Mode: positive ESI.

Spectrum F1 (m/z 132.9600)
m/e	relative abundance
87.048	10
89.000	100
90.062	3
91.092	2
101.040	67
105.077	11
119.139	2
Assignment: Likely inorganic or metal-containing ion. This scan alone may not settle the call. Retention 838 s.

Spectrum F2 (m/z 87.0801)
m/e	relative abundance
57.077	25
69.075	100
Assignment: Tentative composition C5H11O+. This scan alone may not settle the call. Some main peaks are unassigned, so the spectrum may be mixed. Retention 837 s.

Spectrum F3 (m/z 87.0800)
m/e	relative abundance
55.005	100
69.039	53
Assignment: Tentative composition C5H11O+. This scan alone may not settle the call. Some main peaks are unassigned, so the spectrum may be mixed. Retention 838 s.

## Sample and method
Species: Homo sapiens
Instrument: LTQ Orbitrap Velos (Thermo Scientific)
Preparation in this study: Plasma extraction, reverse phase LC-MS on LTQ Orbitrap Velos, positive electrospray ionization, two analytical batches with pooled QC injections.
Sample metadata: material: maternal plasma
Dataset: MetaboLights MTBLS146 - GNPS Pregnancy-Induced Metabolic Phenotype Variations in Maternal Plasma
